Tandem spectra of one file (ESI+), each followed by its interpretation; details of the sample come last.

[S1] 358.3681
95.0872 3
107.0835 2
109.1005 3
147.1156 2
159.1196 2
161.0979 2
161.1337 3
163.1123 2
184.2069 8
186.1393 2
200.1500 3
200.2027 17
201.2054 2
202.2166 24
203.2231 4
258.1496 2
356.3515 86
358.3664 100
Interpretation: Fragments: 202.2166 C12H28NO+, 200.2027 C12H26NO+. Ion C22H48NO2+, likely [M]+ of C22H48NO2; structure open. Retention 144 s.

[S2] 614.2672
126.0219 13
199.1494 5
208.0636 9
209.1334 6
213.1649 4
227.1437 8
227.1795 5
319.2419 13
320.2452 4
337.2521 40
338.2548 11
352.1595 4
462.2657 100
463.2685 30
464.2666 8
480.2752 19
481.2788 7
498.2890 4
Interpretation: Best ion formula, uncertain: C26H48NO11S2+. Another ion of the same compound would help confirm this. Retention 125 s.

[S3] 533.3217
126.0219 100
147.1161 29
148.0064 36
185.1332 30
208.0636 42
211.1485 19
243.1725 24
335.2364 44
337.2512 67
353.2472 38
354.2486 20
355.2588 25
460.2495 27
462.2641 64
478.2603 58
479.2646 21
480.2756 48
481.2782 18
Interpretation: Peaks explained: 208.0636 C7H14NO4S+, 126.0219 C2H8NO3S+. Best ion formula, uncertain: C26H49N2O7S+. Class: Steroids and steroid derivatives. Retention 130 s.

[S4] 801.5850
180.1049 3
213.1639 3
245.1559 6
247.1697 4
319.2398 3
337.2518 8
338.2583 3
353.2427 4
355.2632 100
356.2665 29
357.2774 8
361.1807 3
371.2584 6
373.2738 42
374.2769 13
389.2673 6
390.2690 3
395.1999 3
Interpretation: Best ion formula, uncertain: C48H81O9+. This scan alone may not settle the call. Retention 161 s.
Structure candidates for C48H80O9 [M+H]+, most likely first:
- CC(CCC(=O)O)C1CCC(C)C2C(O)CC3CC(OC(=O)CCC(C)C4CCC5C6C(O)CC7CC(O)CCC7(C)C6CC(O)C45C)CCC3(C)C2CC(O)C1: 25%
- not listed: 75%

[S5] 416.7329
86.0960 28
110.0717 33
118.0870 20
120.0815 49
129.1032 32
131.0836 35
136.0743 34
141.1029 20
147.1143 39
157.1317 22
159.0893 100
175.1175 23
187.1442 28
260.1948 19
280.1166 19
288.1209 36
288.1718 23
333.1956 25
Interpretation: Small ions: 129.1032 C6H13N2O+, 120.0815 C8H10N+, 118.0870 C5H12NO2+, 86.0960 C5H12N+. Retention 120 s.

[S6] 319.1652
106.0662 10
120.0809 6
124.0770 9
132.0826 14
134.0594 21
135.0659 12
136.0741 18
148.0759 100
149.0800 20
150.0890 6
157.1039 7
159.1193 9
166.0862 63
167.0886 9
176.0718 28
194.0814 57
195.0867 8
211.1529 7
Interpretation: Assigned ions: 194.0814 C10H12NO3+, 176.0718 C10H10NO2+, 166.0862 C9H12NO2+, 148.0759 C9H10NO+. Ion C17H23N2O4+, likely [M+H]+ of C17H22N2O4; structure open. Retention 130 s.

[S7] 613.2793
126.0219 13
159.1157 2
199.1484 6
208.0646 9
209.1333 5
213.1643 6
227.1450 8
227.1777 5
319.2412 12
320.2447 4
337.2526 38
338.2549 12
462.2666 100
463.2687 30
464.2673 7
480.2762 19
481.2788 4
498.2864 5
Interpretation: Main product ions: 208.0646 C7H14NO4S+, 126.0219 C2H8NO3S+. [M+NH4]+ of C26H45NO10S2; a weak lead is 3-Sulfocholyltaurine, CC(CCC(=O)NCCS(=O)(=O)O)C1CCC2C3C(O)CC4CC(OS(=O)(=O)O)CCC4(C)C3CC(O)C12C or something close to it. Class: Steroids and steroid derivatives. Retention 123 s.
Structure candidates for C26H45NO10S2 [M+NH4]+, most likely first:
- 3-Sulfocholyltaurine, CC(CCC(=O)NCCS(=O)(=O)O)C1CCC2C3C(O)CC4CC(OS(=O)(=O)O)CCC4(C)C3CC(O)C12C: 28%
- CC(CCC(=O)NCCS(=O)(=O)O)C1CCC2C3C(OS(=O)(=O)O)CC4CC(O)CCC4(C)C3CC(O)C12C: 14%
- CC(CCC(=O)NCCS(=O)(=O)O)C1CCC2C3C(O)CC4CC(O)CCC4(C)C3CC(OS(=O)(=O)O)C12C (in silico): 3%
- not listed: 55%

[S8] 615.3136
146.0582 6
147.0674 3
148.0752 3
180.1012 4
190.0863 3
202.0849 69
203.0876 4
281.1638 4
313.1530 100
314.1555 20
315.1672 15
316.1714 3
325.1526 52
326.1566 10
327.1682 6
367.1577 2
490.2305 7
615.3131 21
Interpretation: Main product ions: 490.2305 C26H33N3NaO5+, 202.0849 C10H13NNaO2+. [M+Na]+ of C33H44N4O6; best candidate, uncertain: Urobilinogen, CCC1=C(C)C(Cc2[nH]c(Cc3[nH]c(CC4NC(=O)C(C)=C4CC)c(C)c3CCC(=O)O)c(CCC(=O)O)c2C)NC1=O. Class: Tetrapyrroles and derivatives. Retention 163 s.
Structure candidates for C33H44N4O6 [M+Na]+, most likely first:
- Urobilinogen, CCC1=C(C)C(Cc2[nH]c(Cc3[nH]c(CC4NC(=O)C(C)=C4CC)c(C)c3CCC(=O)O)c(CCC(=O)O)c2C)NC1=O: 57%
- CCC1=C(C)C(Cc2[nH]c(Cc3[nH]c(CC4NC(=O)C(CC)=C4C)c(C)c3CCC(=O)O)c(CCC(=O)O)c2C)NC1=O: 16%
- not listed: 27%

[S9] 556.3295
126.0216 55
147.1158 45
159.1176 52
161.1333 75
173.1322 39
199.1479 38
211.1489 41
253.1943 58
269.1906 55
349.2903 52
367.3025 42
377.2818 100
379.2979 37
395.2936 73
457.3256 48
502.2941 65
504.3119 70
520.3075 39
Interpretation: Peaks explained: 395.2936 C27H39O2+, 253.1943 C19H25+, 161.1333 C12H17+, 126.0216 C2H8NO3S+. Ion C29H50NO7S+, likely [M+H]+ of C29H49NO7S; structure open. Class: Steroids and steroid derivatives. Retention 139 s.
Structure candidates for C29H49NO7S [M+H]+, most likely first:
- CC(=CCCC(C)C1CCC2C3C(O)C(O)C4CC(O)CCC4(C)C3CCC12C)C(=O)NCCS(=O)(=O)O (in silico): 7%
- CC(CCCC(C)C1CCC2C3C(O)CC4CC(O)CCC4(C)C3CC(=O)C12C)C(=O)NCCS(=O)(=O)O (in silico): 3%
- not listed: 90%

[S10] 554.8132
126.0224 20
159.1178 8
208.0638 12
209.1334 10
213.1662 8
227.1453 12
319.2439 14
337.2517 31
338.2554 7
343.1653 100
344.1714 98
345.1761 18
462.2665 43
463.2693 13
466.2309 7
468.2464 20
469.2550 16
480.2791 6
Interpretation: Small ions: 159.1178 C12H15+. Retention 135 s.

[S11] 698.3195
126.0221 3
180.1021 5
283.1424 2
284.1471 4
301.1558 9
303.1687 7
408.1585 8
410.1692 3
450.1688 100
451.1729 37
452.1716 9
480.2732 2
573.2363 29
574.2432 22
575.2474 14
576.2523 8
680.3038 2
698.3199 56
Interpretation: Ion C35H48N5O8S+, likely [M+H]+ of C35H47N5O8S; structure open. Retention 129 s.
Structure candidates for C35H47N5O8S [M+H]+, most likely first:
- C=CC1=C(C)C(Cc2[nH]c(Cc3[nH]c(CC4NC(=O)C(CC)=C4C)c(C)c3CCC(=O)O)c(CCC(=O)NCCS(=O)(=O)O)c2C)NC1=O (in silico): 15%
- not listed: 85%

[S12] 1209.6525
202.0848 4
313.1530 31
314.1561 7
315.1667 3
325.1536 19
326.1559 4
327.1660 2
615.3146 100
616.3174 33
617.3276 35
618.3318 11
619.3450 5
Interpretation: Best ion formula, uncertain: C66H88N8NaO12+. The selected precursor is its M+2 isotope peak. Retention 168 s.

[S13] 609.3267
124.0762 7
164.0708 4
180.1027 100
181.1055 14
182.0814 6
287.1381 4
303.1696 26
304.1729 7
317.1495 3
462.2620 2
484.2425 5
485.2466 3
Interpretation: Fragments: 484.2425 C26H34N3O6+, 303.1696 C17H23N2O3+, 182.0814 C9H12NO3+, 180.1027 C10H14NO2+, 124.0762 C7H10NO+. Ion C33H45N4O7+, likely [M+H]+ of C33H44N4O7; structure open. Class: Tetrapyrroles and derivatives. Retention 138 s.
Structure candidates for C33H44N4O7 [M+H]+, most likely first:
- CCC1=C(C)C(Cc2[nH]c(Cc3[nH]c(CC4NC(=O)C(C)=C4CCO)c(C)c3CCC(=O)O)c(CCC(=O)O)c2C)NC1=O: 30%
- CC=C1C(=O)NC(Cc2[nH]c(Cc3[nH]c(=CC4NC(=O)C(C)C4CC)c(=CO)c3CCC(=O)O)c(CCC(=O)O)c2C)C1C: 4%
- CCC1C(=O)NC(Cc2[nH]c(Cc3[nH]c(C=C4NC(=O)C(C)C4CC)c(C)c3CCC(=O)O)c(CCC(=O)O)c2C)C1=CO: 4%
- not listed: 62%

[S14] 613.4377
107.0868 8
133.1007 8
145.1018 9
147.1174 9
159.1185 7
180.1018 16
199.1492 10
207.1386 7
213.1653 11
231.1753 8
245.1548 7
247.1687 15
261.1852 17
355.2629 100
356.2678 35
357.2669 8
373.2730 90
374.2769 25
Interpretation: Small ions: 147.1174 C11H15+, 145.1018 C11H13+, 107.0868 C8H11+. Retention 157 s.

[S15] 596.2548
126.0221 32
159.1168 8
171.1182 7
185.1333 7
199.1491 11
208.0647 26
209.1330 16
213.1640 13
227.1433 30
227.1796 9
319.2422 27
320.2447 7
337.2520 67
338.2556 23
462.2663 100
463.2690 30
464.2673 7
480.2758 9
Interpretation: Main product ions: 337.2520 C24H33O+, 319.2422 C24H31+, 227.1433 C16H19O+, 209.1330 C16H17+, 208.0647 C7H14NO4S+, 126.0221 C2H8NO3S+. [M+H]+ of C26H45NO10S2; a weak lead is 3-Sulfocholyltaurine, CC(CCC(=O)NCCS(=O)(=O)O)C1CCC2C3C(O)CC4CC(OS(=O)(=O)O)CCC4(C)C3CC(O)C12C or something close to it. Class: Steroids and steroid derivatives. Retention 126 s.
Structure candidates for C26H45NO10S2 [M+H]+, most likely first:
- 3-Sulfocholyltaurine, CC(CCC(=O)NCCS(=O)(=O)O)C1CCC2C3C(O)CC4CC(OS(=O)(=O)O)CCC4(C)C3CC(O)C12C: 40%
- CC(CCC(=O)NCCS(=O)(=O)O)C1CCC2C3C(OS(=O)(=O)O)CC4CC(O)CCC4(C)C3CC(O)C12C: 13%
- CC(CCC(=O)NCCS(=O)(=O)O)C1CCC2C3C(OS(=O)(=O)O)C(O)C4CC(O)CCC4(C)C3CCC12C: 6%
- not listed: 41%

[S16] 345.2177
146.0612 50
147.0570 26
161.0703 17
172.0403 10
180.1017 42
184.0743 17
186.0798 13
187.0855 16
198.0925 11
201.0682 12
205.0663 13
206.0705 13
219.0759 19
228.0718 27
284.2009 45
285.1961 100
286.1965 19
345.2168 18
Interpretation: Mass differences fit C2H4O2 to 285.1961. Ion C20H29N2O3+, likely [M+H]+ of C20H28N2O3; structure open. This scan alone may not settle the call. Retention 165 s.

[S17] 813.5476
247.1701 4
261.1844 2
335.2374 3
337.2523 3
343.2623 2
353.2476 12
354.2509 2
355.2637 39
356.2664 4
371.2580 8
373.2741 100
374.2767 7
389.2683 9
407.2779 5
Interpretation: Best ion formula, uncertain: C48H77O10+. This scan alone may not settle the call. Retention 155 s.
Structure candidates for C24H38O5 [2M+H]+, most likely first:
- CC(CCC(=O)O)C1CCC2C3C(O)C(=O)C4CC(O)CCC4(C)C3CCC12C: 10%
- not listed: 90%

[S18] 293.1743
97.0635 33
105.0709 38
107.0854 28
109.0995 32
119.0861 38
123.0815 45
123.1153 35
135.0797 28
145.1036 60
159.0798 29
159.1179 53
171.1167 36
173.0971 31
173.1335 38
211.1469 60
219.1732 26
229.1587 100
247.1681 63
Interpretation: Mass differences fit CH2O2 + H2O to 229.1587. Fragments: 229.1587 C16H21O+, 159.1179 C12H15+, 123.0815 C8H11O+. Ion C17H25O4+, likely [M+H]+ of C17H24O4; structure open. Retention 140 s.

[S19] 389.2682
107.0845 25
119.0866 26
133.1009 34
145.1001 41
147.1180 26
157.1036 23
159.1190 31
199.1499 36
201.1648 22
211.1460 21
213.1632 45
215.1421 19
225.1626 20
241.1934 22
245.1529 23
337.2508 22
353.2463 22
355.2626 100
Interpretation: Fragments: 213.1632 C16H21+, 199.1499 C15H19+. The ion is C24H37O4+. Retention 141 s.

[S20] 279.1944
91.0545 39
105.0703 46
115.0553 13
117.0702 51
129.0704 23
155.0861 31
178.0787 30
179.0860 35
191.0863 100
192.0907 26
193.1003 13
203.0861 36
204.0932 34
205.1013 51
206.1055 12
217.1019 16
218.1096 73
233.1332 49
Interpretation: Small ions: 117.0702 C9H9+, 105.0703 C8H9+, 91.0545 C7H7+. Retention 149 s.

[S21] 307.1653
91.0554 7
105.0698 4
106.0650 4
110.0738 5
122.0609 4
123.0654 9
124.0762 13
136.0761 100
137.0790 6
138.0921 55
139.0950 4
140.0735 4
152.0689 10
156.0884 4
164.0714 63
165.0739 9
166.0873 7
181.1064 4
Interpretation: Best ion formula, uncertain: C16H23N2O4+. This scan alone may not settle the call. Retention 121 s.

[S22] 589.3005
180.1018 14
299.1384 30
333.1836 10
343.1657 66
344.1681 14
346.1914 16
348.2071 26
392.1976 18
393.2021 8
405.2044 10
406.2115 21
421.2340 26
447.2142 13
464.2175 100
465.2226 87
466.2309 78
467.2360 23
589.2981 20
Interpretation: Ion C33H41N4O6+, likely [M+H]+ of C33H40N4O6; structure open. Class: Tetrapyrroles and derivatives. Retention 144 s.
Structure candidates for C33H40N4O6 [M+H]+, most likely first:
- CC=C1C(=CC2=NC(=Cc3[nH]c(CC4NC(=O)C(CC)=C4C)c(C)c3CCC(=O)O)C(CCC(=O)O)=C2C)NC(=O)C1C (in silico): 13%
- not listed: 87%

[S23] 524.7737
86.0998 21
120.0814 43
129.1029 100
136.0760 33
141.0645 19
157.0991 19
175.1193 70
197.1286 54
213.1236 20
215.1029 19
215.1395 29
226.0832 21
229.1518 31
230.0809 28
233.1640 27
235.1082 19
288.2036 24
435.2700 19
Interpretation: Small ions: 120.0814 C8H10N+. Retention 120 s.

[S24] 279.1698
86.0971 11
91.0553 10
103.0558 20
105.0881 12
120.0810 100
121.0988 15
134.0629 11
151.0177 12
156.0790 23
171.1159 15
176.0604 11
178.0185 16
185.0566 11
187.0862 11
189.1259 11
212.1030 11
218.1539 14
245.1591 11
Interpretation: Main product ions: 218.1539 C14H20NO+, 120.0810 C8H10N+, 86.0971 C5H12N+. Ion C15H23N2O3+, likely [M+H]+ of C15H22N2O3; structure open. Retention 117 s.

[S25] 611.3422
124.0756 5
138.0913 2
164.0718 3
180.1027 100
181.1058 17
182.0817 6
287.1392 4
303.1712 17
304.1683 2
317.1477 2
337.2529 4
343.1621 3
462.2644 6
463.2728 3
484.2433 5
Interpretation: Assigned ions: 484.2433 C26H34N3O6+, 303.1712 C17H23N2O3+, 182.0817 C9H12NO3+, 180.1027 C10H14NO2+, 124.0756 C7H10NO+. Ion C33H47N4O7+, likely [M+H]+ of C33H46N4O7; structure open. Class: Tetrapyrroles and derivatives. Retention 140 s.

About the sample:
Organism: Mus musculus
Instrument: impact
Material: feces
Genotype: ApoE knockout
Data set: ApoE-Knockout Mice Hypoxia Antibiotics
Keywords: Fecal, Mouse, Hypoxia
Repository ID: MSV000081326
